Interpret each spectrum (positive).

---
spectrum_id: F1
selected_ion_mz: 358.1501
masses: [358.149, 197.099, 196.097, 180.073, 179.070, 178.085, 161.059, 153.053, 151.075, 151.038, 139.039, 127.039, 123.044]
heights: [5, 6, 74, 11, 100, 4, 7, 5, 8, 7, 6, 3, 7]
assignment: ["C16H24NO8+ precursor", null, "C10H14NO3+", null, "C10H11O3+", null, "C10H9O2+", null, "C9H11O2+", "C8H7O3+", "C7H7O3+", null, "C7H7O2+"]
Call: Best ion formula, uncertain: C16H24NO8+. Retention 0.4 min.

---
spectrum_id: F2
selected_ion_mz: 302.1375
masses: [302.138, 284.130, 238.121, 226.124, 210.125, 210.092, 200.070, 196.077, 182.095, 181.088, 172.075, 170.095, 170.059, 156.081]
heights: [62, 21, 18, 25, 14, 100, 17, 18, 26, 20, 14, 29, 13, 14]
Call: Mass differences fit CH2O2 + H2O to 238.121, C5H8O4 to 170.095. Formula: undetermined. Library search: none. Retention 0.5 min.

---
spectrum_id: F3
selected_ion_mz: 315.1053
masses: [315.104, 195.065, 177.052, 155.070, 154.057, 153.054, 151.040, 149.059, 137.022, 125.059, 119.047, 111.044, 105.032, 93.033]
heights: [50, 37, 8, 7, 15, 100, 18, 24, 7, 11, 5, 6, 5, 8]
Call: Fragments with one fitting formula: 155.070 C8H11O3+, 153.054 C8H9O3+, 111.044 C6H7O2+, 93.033 C6H5O+. Formula: undetermined. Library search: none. Retention 0.7 min.

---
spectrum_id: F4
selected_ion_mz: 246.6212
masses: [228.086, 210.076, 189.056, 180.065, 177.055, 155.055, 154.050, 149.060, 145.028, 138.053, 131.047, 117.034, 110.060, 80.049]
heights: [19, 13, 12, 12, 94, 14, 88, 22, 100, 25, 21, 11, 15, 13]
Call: Formula: undetermined. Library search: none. Retention 0.8 min.

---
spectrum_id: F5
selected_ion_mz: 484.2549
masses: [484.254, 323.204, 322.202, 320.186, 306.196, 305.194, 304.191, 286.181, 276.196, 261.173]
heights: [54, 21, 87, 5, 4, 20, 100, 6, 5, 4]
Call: Ion C24H38NO9+, likely [M+H]+ of C24H37NO9; structure open. Retention 0.8 min.

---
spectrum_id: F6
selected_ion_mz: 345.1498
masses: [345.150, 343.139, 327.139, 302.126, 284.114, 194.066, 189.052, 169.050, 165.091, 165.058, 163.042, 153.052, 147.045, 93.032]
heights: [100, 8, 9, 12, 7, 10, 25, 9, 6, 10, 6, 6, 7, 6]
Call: Mass differences fit H2O to 327.139. Fragments with one fitting formula: 165.091 C10H13O2+. Formula: undetermined. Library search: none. Retention 1.1 min.

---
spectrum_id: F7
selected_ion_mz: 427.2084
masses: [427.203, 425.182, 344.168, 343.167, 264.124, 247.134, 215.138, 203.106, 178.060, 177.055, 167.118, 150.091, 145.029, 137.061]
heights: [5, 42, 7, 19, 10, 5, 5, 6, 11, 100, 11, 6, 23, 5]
assignment: ["C20H31N2O8+ precursor", null, null, null, "C14H18NO4+", null, "C10H19N2O3+", "C13H15O2+", null, "C10H9O3+", "C9H15N2O+", "C9H12NO+", "C9H5O2+", null]
Call: Ion C20H31N2O8+, likely [M+H]+ of C20H30N2O8; structure open. Retention 1.3 min.
Structure candidates for C20H30N2O8 [M+H]+, most likely first: COc1cc(C=CC(=O)NCCCCNCC(=O)C(O)C(O)C(O)CO)ccc1O (in silico): 0.18; none of these: 0.82

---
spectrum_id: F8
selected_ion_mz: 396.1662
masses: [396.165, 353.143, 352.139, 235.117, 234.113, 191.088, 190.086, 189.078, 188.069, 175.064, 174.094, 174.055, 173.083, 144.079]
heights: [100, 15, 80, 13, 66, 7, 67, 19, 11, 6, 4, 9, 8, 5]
assignment: ["C19H26NO8+ precursor", null, "C17H22NO7+", null, "C13H16NO3+", null, "C11H12NO2+", "C11H11NO2+•", null, null, null, "C10H8NO2+", "C11H11NO+•", null]
Call: Ion C19H26NO8+, likely [M+H]+ of C19H25NO8; structure open. Retention 1.5 min.

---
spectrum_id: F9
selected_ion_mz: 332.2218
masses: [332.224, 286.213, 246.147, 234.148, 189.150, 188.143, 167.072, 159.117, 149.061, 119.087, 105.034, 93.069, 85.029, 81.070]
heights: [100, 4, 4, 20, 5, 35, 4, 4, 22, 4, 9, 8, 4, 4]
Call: Fragments with one fitting formula: 159.117 C12H15+, 81.070 C6H9+. Formula: undetermined. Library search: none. Retention 1.5 min.

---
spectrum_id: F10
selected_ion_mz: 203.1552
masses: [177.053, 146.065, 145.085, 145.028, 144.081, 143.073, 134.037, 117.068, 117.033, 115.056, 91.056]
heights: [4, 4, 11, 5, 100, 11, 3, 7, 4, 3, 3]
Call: Mass differences fit C3H9N to 144.081. Fragments with one fitting formula: 144.081 C10H10N+. Tentative formulas, best first: C13H19N2+ 0.17. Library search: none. Retention 1.7 min.

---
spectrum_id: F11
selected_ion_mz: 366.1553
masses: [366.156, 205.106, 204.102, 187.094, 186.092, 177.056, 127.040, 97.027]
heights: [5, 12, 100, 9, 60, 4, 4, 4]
assignment: ["C18H24NO7+ precursor", null, "C12H14NO2+", null, "C12H12NO+", null, null, null]
Call: Ion C18H24NO7+, likely [M+H]+ of C18H23NO7; structure open. Retention 2.0 min.
Structure candidates for C18H23NO7 [M+H]+, most likely first: O=C(CCCc1c[nH]c2ccccc12)OC1OC(CO)C(O)C(O)C1O: 0.18; OCC1OC(OCCNc2cc(O)cc3ccccc23)C(O)C(O)C1O (in silico): 0.05; none of these: 0.77

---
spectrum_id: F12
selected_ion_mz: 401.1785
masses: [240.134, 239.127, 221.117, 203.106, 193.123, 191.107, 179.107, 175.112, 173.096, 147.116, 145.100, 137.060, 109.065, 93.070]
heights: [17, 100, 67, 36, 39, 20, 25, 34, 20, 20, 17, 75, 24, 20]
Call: Fragments with one fitting formula: 109.065 C7H9O+, 93.070 C7H9+. Formula: undetermined. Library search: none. Retention 2.1 min.

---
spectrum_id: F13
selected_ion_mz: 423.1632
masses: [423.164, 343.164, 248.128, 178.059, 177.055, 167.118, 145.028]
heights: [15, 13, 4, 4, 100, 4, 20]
assignment: ["C19H28NaO9+ precursor", null, null, null, "C10H9O3+", null, "C9H5O2+"]
Call: Ion C19H28NaO9+, likely [M+Na]+ of C19H28O9; structure open. Another ion of the same compound would help confirm this. Retention 2.1 min.

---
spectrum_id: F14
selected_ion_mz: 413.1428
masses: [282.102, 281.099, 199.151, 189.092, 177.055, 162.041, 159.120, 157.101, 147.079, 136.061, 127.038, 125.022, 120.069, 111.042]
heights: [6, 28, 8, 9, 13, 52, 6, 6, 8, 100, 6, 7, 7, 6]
assignment: [null, "C10H13N6O4+ (*n1cnc2c(NC(=O)NC(C(=O)O)C(C)O)ncnc21)", null, null, "C10H9O3+", "C6H4N5O+", null, null, null, null, "C6H7O3+", "C6H5O3+", null, null]
Call: Likely N6-Threonylcarbamoyladenosine, CC(O)C(NC(=O)Nc1ncnc2c1ncn2C1OC(CO)C(O)C1O)C(=O)O (C15H20N6O8, [M+H]+). Retention 2.5 min.
Structure candidates for C15H20N6O8 [M+H]+, most likely first: N6-Threonylcarbamoyladenosine, CC(O)C(NC(=O)Nc1ncnc2c1ncn2C1OC(CO)C(O)C1O)C(=O)O: 0.72; none of these: 0.28

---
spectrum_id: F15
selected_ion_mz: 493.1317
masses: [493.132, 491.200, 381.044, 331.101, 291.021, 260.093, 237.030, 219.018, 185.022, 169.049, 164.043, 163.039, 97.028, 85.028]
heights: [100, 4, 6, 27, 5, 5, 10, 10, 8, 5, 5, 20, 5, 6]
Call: Composition C21H26NaO12+; not identified further. Another ion of the same compound would help confirm this. Retention 2.9 min.

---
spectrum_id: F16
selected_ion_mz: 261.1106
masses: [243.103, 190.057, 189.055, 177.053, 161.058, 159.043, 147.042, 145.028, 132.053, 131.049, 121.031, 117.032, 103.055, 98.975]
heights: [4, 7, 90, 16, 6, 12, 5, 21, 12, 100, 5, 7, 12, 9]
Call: Composition C13H18NaO4+; not identified further. Possibly formed in the source. Retention 2.9 min.

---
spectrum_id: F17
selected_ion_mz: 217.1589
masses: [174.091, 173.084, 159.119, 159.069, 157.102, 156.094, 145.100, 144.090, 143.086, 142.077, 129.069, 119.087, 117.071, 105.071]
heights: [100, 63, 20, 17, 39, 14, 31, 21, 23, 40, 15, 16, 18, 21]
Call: Best ion formula, uncertain: C15H21O+. Retention 2.9 min.

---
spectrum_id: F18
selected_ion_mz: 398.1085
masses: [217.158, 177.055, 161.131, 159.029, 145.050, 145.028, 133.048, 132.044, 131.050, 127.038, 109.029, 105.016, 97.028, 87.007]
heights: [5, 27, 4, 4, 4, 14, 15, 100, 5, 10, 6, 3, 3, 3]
assignment: [null, "C10H9O3+", null, null, null, "C9H5O2+", null, "C8H6NO+", "C9H7O+", "C6H7O3+", "C6H5O2+", null, null, null]
Call: Ion C17H20NO10+, likely [M+H]+ of C17H19NO10; structure open. Retention 3.0 min.
Structure candidates for C17H19NO10 [M+H]+, most likely first: O=C(O)CC(=O)OCC1OC(OC2C(O)=Nc3ccccc32)C(O)C(O)C1O (in silico): 0.12; none of these: 0.88

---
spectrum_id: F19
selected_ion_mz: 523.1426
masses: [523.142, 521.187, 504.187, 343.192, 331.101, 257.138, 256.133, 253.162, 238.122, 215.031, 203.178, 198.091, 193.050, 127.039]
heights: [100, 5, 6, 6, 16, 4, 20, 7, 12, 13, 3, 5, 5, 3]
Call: Composition C22H28NaO13+; not identified further. Retention 3.1 min.

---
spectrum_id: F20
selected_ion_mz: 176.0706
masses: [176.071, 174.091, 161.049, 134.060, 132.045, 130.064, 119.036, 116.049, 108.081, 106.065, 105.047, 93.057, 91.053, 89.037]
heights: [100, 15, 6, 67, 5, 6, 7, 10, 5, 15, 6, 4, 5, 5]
assignment: ["C10H10NO2+ precursor", null, null, "C8H8NO+", "C8H6NO+", "C9H8N+", null, "C8H6N+", null, "C7H8N+", null, null, "C7H7+", null]
Call: Best ion formula, uncertain: C10H10NO2+. This spectrum alone may not be enough to confirm it. Retention 3.1 min.
Structure candidates for C10H9NO2 [M+H]+, most likely first: 1-hydroxy-2-methylquinolin-4-one, Cc1cc(=O)c2ccccc2n1O: 0.33; none of these: 0.67

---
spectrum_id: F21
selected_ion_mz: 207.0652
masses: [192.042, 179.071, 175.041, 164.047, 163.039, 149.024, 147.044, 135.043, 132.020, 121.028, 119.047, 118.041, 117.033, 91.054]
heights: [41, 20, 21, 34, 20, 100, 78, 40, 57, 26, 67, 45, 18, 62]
assignment: ["C10H8O4+•", "C10H11O3+", null, "C9H8O3+•", "C9H7O3+", "C8H5O3+", "C9H7O2+", "C8H7O2+", null, "C7H5O2+", null, "C8H6O+•", "C8H5O+", "C7H7+"]
Call: Tentatively Sinapic acid, COc1cc(C=CC(=O)O)cc(OC)c1O (C11H12O5, [M+H-H2O]+). Retention 3.1 min.
Structure candidates for C11H12O5 [M+H-H2O]+, most likely first: Sinapic acid, COc1cc(C=CC(=O)O)cc(OC)c1O: 0.69; none of these: 0.31

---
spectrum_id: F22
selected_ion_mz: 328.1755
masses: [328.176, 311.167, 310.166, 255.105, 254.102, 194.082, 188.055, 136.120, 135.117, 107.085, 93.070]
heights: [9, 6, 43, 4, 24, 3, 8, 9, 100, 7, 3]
assignment: ["C16H26NO6+ precursor", null, null, null, "C12H16NO5+", null, "C7H10NO5+", null, "C10H15+", "C8H11+", null]
Call: Ion C16H26NO6+, likely [M+H]+ of C16H25NO6; structure open. Retention 3.1 min.

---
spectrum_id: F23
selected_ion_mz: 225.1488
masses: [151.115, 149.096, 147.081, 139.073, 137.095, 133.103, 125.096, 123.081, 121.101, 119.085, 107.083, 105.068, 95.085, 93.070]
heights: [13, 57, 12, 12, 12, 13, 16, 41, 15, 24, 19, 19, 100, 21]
assignment: [null, "C10H13O+", null, null, "C9H13O+", null, "C8H13O+", null, "C9H13+", "C9H11+", null, null, "C7H11+", "C7H9+"]
Call: Ion C13H21O3+, likely [M+H]+ of C13H20O3; structure open. Retention 3.2 min.

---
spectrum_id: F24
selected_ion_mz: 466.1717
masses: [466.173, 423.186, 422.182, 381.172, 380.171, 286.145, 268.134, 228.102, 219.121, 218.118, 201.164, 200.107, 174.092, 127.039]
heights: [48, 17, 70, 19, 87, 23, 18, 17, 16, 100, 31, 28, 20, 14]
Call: Mass differences fit CO2 to 422.182, C3H2O3 to 380.171. Fragments with one fitting formula: 127.039 C6H7O3+. Formula: undetermined. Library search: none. Retention 3.2 min.

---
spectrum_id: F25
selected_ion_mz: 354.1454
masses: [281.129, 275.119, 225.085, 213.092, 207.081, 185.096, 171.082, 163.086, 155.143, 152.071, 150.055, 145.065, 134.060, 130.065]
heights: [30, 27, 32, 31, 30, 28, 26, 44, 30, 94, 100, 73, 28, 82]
assignment: ["C17H17N2O2+", "C18H15N2O+", null, null, "C15H11O+", "C13H13O+", null, "C9H11N2O+", null, "C8H10NO2+", "C8H8NO2+", "C10H9O+", "C8H8NO+", "C9H8N+"]
Call: Ion C19H20N3O4+, likely [M+H]+ of C19H19N3O4; structure open. Retention 3.3 min.
Structure candidates for C19H19N3O4 [M+H]+, most likely first: Cc1ncc(CO)c(C2NC(C(=O)O)Cc3c2[nH]c2ccccc32)c1O: 0.46; Cc1ncc(CO)c(C=NC(Cc2c[nH]c3ccccc23)C(=O)O)c1O: 0.09; O=C(O)C1=CC(=CC=NC(Cc2c[nH]c3ccccc23)C(=O)O)CCN1: 0.03; none of these: 0.42

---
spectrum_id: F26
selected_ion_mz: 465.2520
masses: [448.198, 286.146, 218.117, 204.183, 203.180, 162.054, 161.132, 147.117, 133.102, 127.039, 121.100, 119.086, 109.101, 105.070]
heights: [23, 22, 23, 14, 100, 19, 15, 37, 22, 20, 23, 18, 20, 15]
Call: Fragments with one fitting formula: 161.132 C12H17+, 147.117 C11H15+, 127.039 C6H7O3+, 109.101 C8H13+, 105.070 C8H9+. Formula: undetermined. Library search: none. Retention 3.3 min.

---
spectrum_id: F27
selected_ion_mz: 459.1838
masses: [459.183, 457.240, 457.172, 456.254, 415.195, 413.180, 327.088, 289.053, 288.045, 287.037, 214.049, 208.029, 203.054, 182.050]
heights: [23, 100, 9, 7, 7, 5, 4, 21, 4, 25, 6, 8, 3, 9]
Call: Composition C19H32NaO11+; not identified further. A better scan would help confirm this. Some main peaks are unassigned, so the spectrum may be mixed. Retention 3.3 min.

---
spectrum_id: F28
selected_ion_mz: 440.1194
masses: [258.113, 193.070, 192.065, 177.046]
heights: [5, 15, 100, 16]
assignment: ["C15H16NO3+", null, "C10H10NO3+", null]
Call: Ion C19H22NO11+, likely [M+H]+ of C19H21NO11; structure open. Likely class: Organooxygen compounds. Retention 3.3 min.

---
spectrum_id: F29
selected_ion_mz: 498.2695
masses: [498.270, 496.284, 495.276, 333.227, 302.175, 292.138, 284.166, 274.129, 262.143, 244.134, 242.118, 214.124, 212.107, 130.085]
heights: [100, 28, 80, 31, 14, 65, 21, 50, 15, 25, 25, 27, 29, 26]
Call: Formula: undetermined. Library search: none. Retention 3.4 min.

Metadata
Source given for the study: food metagenome
MS platform: maXis
Sample metadata: method: dilution 1x; extract: ethanol
Project: GFOP - Food - Plate16 fruit/veg
